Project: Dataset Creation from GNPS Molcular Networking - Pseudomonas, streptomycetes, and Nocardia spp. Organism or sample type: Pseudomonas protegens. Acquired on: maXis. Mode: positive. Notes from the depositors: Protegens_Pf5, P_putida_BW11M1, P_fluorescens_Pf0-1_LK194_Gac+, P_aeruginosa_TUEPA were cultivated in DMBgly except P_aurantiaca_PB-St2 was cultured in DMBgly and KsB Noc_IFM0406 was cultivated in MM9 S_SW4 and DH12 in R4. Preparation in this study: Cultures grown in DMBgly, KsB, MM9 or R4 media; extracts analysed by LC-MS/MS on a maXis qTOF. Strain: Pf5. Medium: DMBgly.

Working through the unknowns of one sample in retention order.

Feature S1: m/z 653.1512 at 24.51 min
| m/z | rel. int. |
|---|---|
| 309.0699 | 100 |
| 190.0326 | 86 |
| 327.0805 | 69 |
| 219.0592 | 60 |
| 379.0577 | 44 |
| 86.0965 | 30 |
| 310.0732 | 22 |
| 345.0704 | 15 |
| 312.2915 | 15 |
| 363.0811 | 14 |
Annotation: Ion formula probably C34H29N4O6S2+. Confidence 0.61.
Annotated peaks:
86.0965 = C5H12N+
190.0326 = C10H8NOS+
219.0592 = C11H11N2OS+

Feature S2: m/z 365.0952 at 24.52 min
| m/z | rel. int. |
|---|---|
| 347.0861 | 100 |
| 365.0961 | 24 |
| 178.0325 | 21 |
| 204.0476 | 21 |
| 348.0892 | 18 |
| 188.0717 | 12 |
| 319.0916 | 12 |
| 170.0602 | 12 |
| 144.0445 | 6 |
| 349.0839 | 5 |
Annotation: Ion C20H17N2O3S+, likely [M+H]+ of C20H16N2O3S; structure open. Confidence 0.84.
Annotated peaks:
144.0445 = C9H6NO+
170.0602 = C11H8NO+ (C9H9NO2S lost)
178.0325 = C9H8NOS+ (C11H9NO2 lost)
188.0717 = C11H10NO2+ (C9H7NOS lost)
204.0476 = C11H10NOS+ (C9H7NO2 lost)
319.0916 = C19H15N2OS+ (CH2O2 lost)
347.0861 = C20H15N2O2S+ (H2O lost)
365.0961 = C20H17N2O3S+ precursor

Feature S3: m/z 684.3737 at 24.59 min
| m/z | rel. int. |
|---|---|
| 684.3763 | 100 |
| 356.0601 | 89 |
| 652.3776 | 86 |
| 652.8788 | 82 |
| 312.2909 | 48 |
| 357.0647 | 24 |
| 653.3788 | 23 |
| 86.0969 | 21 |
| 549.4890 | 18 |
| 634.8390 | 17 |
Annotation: Small ions: 86.0969 C5H12N+. Often a marker: 86.0969 (leucine or isoleucine immonium); isomers are possible.

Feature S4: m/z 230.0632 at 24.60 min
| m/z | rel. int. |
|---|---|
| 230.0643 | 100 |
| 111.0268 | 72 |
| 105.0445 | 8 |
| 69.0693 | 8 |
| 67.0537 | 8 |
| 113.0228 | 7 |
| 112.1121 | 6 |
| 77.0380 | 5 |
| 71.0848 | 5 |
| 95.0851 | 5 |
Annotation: Small ions: 105.0445 C6H5N2+. Formula candidates: C13H12NOS+ 0.29.

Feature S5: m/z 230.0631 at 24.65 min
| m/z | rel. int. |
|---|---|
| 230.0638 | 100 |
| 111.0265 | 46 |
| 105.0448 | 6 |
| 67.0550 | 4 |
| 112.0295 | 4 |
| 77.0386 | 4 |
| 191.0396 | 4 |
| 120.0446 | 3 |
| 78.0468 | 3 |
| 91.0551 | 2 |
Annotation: Formula candidates: C13H12NOS+ 0.94. The first would be C13H11NOS as [M+H]+. Assuming C13H12NOS+: main product ions: 120.0446 C7H6NO+, 111.0265 C6H7S+, 91.0551 C7H7+, 77.0386 C6H5+, 67.0550 C5H7+.

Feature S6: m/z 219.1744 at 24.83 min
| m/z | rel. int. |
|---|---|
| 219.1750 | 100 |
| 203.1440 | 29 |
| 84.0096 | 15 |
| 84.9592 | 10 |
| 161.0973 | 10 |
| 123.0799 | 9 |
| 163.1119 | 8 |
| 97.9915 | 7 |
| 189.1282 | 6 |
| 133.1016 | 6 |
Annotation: Ion formula probably C15H23O+.

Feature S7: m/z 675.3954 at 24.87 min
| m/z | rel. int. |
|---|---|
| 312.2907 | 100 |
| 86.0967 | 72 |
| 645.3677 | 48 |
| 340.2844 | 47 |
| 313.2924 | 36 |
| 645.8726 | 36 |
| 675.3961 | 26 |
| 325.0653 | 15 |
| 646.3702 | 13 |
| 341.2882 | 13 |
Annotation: Small ions: 86.0967 C5H12N+. Often a marker: 86.0967 (leucine or isoleucine immonium); isomers are possible.

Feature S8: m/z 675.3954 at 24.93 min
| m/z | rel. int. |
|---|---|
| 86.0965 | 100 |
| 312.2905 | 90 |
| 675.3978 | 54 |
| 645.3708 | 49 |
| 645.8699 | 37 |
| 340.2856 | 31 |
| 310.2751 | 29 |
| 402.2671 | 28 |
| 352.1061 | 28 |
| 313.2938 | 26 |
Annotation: Small ions: 86.0965 C5H12N+. Often a marker: 86.0965 (leucine or isoleucine immonium); isomers are possible.

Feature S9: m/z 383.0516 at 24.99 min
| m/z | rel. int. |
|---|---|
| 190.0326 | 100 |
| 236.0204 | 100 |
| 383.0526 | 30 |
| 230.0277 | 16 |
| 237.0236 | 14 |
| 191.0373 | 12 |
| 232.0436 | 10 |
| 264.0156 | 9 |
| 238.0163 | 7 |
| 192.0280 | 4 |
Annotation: Ion C19H15N2O3S2+, likely [M+H]+ of C19H14N2O3S2; structure open. Confidence 0.87.
Ranked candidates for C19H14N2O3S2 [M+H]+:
O=C1N=C(c2ccccc2O)SC1Cc1csc(-c2ccccc2O)n1 (in silico) 0.08
O=C1N=C(c2ccc(O)cc2)SC1Cc1csc(-c2ccc(O)cc2)n1 (in silico) 0.03
not listed 0.89
Annotated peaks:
190.0326 = C10H8NOS+ (C9H7NO2S lost)
230.0277 = C12H8NO2S+ (C7H7NOS lost)
232.0436 = C12H10NO2S+ (C7H5NOS lost)
236.0204 = C11H10NOS2+ (C8H5NO2 lost)
264.0156 = C12H10NO2S2+ (C7H5NO lost)

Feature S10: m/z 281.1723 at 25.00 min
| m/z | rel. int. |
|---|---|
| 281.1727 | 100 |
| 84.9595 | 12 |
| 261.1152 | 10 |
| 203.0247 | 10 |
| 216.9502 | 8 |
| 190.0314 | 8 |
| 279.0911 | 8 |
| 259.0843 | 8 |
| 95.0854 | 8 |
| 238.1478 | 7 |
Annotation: Ion formula probably C14H26NaO4+. The call may need more than this one scan.

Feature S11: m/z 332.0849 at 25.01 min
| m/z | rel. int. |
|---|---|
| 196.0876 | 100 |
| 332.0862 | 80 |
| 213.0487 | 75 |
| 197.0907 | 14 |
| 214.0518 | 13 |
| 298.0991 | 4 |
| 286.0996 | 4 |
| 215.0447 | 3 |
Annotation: Ion formula probably C19H14N3OS+. Confidence 0.66.
Annotated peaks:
196.0876 = C12H10N3+ (C7H4OS lost)
213.0487 = C12H9N2S+ (C7H5NO lost)
332.0862 = C19H14N3OS+ precursor

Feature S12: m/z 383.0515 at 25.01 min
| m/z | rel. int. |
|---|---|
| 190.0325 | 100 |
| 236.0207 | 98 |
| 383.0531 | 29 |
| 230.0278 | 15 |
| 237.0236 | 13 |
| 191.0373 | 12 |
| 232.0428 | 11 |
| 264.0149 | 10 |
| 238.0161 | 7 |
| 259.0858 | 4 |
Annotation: Ion C19H15N2O3S2+, likely [M+H]+ of C19H14N2O3S2; structure open. Confidence 0.87.
Ranked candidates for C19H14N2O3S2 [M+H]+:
O=C1N=C(c2ccccc2O)SC1Cc1csc(-c2ccccc2O)n1 (in silico) 0.08
O=C1N=C(c2ccc(O)cc2)SC1Cc1csc(-c2ccc(O)cc2)n1 (in silico) 0.03
not listed 0.89
Annotated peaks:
190.0325 = C10H8NOS+ (C9H7NO2S lost)
230.0278 = C12H8NO2S+ (C7H7NOS lost)
232.0428 = C12H10NO2S+ (C7H5NOS lost)
236.0207 = C11H10NOS2+ (C8H5NO2 lost)
264.0149 = C12H10NO2S2+ (C7H5NO lost)
383.0531 = C19H15N2O3S2+ precursor

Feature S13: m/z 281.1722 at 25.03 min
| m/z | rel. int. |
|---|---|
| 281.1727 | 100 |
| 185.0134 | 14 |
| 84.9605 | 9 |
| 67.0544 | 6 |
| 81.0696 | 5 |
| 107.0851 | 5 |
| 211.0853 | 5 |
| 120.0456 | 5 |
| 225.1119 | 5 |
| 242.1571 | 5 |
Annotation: Small ions: 81.0696 C6H9+, 67.0544 C5H7+.

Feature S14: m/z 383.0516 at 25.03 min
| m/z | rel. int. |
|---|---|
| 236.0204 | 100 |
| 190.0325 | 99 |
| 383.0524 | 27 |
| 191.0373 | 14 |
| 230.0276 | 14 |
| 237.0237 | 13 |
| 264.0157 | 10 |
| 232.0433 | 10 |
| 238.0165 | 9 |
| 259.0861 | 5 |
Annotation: Ion C19H15N2O3S2+, likely [M+H]+ of C19H14N2O3S2; structure open. Confidence 0.87.
Ranked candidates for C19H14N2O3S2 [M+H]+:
O=C1N=C(c2ccccc2O)SC1Cc1csc(-c2ccccc2O)n1 (in silico) 0.08
O=C1N=C(c2ccc(O)cc2)SC1Cc1csc(-c2ccc(O)cc2)n1 (in silico) 0.03
not listed 0.89
Annotated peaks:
190.0325 = C10H8NOS+ (C9H7NO2S lost)
230.0276 = C12H8NO2S+ (C7H7NOS lost)
232.0433 = C12H10NO2S+ (C7H5NOS lost)
236.0204 = C11H10NOS2+ (C8H5NO2 lost)
259.0861 = C17H11N2O+ (C2H4O2S2 lost)
264.0157 = C12H10NO2S2+ (C7H5NO lost)

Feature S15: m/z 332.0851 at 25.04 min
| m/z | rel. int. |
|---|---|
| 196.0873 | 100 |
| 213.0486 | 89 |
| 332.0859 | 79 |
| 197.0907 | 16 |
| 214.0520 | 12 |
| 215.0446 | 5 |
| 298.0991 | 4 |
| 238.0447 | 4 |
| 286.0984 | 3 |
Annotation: Ion formula probably C19H14N3OS+. Confidence 0.66.
Annotated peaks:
196.0873 = C12H10N3+ (C7H4OS lost)
213.0486 = C12H9N2S+ (C7H5NO lost)
332.0859 = C19H14N3OS+ precursor

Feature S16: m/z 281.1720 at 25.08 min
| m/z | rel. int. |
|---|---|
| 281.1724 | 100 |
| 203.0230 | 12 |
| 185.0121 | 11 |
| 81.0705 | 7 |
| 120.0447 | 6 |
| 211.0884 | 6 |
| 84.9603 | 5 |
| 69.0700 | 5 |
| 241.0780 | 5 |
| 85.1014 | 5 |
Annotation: Small ions: 85.1014 C6H13+, 81.0705 C6H9+, 69.0700 C5H9+.

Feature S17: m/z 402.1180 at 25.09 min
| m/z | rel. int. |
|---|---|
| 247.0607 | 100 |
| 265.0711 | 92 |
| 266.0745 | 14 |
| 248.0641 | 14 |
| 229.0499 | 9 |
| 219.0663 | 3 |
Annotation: Ion formula probably C20H20NO8+. Confidence 0.63.
Annotated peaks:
229.0499 = C13H9O4+ (C7H11NO4 lost)
247.0607 = C13H11O5+ (C7H9NO3 lost)
265.0711 = C13H13O6+ (C7H7NO2 lost)

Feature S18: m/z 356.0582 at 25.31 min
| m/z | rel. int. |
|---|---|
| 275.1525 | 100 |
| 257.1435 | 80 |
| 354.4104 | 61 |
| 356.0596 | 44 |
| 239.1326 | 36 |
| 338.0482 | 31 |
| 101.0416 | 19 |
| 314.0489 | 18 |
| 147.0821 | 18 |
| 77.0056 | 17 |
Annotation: Mass differences fit H2O to 338.0482, C2H2O to 314.0489.

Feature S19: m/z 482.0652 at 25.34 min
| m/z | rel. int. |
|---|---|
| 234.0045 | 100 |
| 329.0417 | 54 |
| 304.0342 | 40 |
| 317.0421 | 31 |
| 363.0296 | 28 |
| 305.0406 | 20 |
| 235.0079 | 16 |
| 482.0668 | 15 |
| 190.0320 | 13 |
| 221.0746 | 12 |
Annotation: Ion C23H20N3O3S3+, likely [M+H]+ of C23H19N3O3S3; structure open. Confidence 0.85.
Annotated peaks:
190.0320 = C10H8NOS+
221.0746 = C11H13N2OS+
234.0045 = C11H8NOS2+
305.0406 = C14H13N2O2S2+ (C9H7NOS lost)
317.0421 = C15H13N2O2S2+ (C8H7NOS lost)
329.0417 = C16H13N2O2S2+ (C7H7NOS lost)
363.0296 = C16H15N2O2S3+ (C7H5NO lost)
482.0668 = C23H20N3O3S3+ precursor

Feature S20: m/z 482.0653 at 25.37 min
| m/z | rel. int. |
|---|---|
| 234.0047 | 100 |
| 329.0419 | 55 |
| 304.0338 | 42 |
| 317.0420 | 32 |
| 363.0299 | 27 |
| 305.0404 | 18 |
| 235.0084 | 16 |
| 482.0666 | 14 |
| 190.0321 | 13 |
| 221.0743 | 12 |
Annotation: Ion C23H20N3O3S3+, likely [M+H]+ of C23H19N3O3S3; structure open. Confidence 0.85.
Annotated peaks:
190.0321 = C10H8NOS+
221.0743 = C11H13N2OS+
234.0047 = C11H8NOS2+
317.0420 = C15H13N2O2S2+ (C8H7NOS lost)
329.0419 = C16H13N2O2S2+ (C7H7NOS lost)
363.0299 = C16H15N2O2S3+ (C7H5NO lost)
482.0666 = C23H20N3O3S3+ precursor

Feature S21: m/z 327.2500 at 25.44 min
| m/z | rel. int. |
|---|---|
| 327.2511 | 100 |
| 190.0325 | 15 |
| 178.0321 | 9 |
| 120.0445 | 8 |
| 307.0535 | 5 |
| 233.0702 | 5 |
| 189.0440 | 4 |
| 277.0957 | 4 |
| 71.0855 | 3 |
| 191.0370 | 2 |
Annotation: Small ions: 71.0855 C5H11+.

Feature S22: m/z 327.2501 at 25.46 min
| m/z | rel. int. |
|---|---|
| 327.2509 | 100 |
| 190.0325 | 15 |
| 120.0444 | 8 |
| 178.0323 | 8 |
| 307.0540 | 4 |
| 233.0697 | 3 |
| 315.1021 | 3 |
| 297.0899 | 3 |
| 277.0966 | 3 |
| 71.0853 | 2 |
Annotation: Small ions: 71.0853 C5H11+.

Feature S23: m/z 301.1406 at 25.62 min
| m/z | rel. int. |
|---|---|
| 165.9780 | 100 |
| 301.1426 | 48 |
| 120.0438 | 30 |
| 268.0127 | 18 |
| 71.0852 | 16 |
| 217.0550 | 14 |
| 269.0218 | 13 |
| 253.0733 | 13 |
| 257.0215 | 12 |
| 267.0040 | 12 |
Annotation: Ion formula probably C16H22NaO4+.

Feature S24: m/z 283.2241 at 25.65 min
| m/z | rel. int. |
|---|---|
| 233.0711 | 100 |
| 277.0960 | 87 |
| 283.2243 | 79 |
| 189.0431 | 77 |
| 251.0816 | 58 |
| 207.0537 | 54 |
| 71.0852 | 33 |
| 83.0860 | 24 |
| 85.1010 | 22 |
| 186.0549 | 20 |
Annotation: Small ions: 85.1010 C6H13+, 83.0860 C6H11+, 71.0852 C5H11+.

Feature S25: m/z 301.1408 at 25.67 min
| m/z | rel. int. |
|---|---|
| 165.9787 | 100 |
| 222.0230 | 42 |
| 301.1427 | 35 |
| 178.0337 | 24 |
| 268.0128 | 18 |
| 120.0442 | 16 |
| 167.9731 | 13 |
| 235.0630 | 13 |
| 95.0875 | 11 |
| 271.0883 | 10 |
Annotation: Ion formula probably C16H22NaO4+. This scan alone may not settle the call.

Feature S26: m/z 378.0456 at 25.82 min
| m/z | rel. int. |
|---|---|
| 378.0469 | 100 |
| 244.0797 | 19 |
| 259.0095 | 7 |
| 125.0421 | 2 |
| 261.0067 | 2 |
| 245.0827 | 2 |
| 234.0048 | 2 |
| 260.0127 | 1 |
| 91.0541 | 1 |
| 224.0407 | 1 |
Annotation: Formula candidates: C11H17NNaO10S+ 0.56. The first would be C11H17NO10S as [M+Na]+. Assuming C11H17NNaO10S+: main product ions: 261.0067 C9H9O7S+, 259.0095 C9H7O9+, 244.0797 C8H15NNaO6+, 234.0048 C5H9NNaO6S+, 224.0407 C6H10NO8+, 125.0421 C7H9S+, 91.0541 C7H7+.

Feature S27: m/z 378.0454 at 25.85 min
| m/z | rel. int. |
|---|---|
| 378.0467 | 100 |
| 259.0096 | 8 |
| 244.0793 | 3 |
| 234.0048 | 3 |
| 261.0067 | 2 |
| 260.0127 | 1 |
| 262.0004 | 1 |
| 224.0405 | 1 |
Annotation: Formula candidates: C11H17NNaO10S+ 0.49.

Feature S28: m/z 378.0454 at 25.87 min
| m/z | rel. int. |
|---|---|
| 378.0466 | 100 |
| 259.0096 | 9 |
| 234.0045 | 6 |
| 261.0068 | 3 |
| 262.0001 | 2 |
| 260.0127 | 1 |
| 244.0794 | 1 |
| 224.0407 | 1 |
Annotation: Formula candidates: C11H17NNaO10S+ 0.40.

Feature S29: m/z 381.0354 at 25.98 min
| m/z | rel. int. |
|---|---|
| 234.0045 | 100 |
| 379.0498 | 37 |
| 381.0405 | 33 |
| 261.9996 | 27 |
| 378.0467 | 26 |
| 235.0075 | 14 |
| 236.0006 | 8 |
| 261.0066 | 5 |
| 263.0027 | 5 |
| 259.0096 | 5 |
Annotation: Ion formula probably C19H13N2O3S2+. Confidence 0.67.
Annotated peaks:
234.0045 = C11H8NOS2+ (C8H5NO2 lost)
261.9996 = C12H8NO2S2+ (C7H5NO lost)
381.0405 = C19H13N2O3S2+ precursor

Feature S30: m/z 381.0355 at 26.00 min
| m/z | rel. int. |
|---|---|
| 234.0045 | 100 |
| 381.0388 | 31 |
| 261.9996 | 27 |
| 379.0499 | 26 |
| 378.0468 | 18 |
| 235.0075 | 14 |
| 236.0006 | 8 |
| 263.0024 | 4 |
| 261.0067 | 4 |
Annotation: Formula candidates: C13H14N2NaO8S+ 0.08.
